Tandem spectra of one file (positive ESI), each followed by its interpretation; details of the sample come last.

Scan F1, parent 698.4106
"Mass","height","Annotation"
"698.4100","100.0","precursor"
"355.1630","60.0",""
"468.2471","55.0","C21H34N5O7+"
"567.3154","40.0",""
"226.1197","37.5","C10H16N3O3+"
"585.3259","36.6","C26H45N6O9+"
"454.2317","33.7","C20H32N5O7+"
"339.2044","18.8",""
"539.3204","17.1",""
"211.1453","16.4","C11H19N2O2+"
Interpretation: C32H56N7O10+; most likely C32H55N7O10 as [M+H]+. No structure assigned. Likely class: Carboxylic acids and derivatives. This scan alone may not settle the call. Estimated probability 0.88. Observed at 3.8 min.

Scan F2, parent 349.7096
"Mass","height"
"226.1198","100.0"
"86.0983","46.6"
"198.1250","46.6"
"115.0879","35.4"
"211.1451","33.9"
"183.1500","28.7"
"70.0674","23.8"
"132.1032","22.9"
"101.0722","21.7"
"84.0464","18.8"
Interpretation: Low-mass fragments fit 132.1032 C6H14NO2+, 115.0879 C5H11N2O+, 101.0722 C4H9N2O+. No confident formula. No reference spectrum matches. Observed at 3.8 min.

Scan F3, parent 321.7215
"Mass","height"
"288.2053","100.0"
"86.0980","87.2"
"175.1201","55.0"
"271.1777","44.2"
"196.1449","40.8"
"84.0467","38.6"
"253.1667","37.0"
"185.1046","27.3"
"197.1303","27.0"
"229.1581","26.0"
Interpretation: No confident formula. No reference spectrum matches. Observed at 3.9 min.

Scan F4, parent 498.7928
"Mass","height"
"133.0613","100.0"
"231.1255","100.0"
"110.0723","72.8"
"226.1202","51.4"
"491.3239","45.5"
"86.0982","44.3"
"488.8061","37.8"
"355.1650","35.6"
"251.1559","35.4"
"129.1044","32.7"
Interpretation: No confident formula. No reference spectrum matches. Observed at 3.9 min.

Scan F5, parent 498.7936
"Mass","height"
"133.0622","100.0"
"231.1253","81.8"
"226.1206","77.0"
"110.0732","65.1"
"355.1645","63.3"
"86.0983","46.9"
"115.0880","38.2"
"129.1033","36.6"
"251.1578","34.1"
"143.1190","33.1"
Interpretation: Low-mass fragments fit 143.1190 C7H15N2O+, 115.0880 C5H11N2O+. No confident formula. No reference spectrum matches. Observed at 3.9 min.

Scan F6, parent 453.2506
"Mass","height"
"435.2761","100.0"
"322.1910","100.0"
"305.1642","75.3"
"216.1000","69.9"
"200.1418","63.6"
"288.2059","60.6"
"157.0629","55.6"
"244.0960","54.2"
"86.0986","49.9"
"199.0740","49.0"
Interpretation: No confident formula. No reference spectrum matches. Observed at 4.0 min.

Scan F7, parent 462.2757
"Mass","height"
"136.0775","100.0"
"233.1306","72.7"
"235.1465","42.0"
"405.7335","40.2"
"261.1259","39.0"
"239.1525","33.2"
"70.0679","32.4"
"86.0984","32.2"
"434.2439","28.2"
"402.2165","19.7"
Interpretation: Neutral losses: C2H4 to 434.2439. No confident formula. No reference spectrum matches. Observed at 4.1 min.

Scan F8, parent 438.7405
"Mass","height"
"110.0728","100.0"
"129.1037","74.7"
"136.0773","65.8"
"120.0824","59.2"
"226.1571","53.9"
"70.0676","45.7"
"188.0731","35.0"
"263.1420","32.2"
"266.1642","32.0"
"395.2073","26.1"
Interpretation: Low-mass fragments fit 136.0773 C8H10NO+. No confident formula. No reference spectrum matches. Observed at 4.1 min.

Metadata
Source given for the study: food metagenome
MS platform: maXis
Material: food
Extract: ethanol-water
Method: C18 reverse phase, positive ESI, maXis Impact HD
Title: GFOP - Food - Plate1-26;28
Keywords: Food, Global FoodOmics, GFOP, Beverage
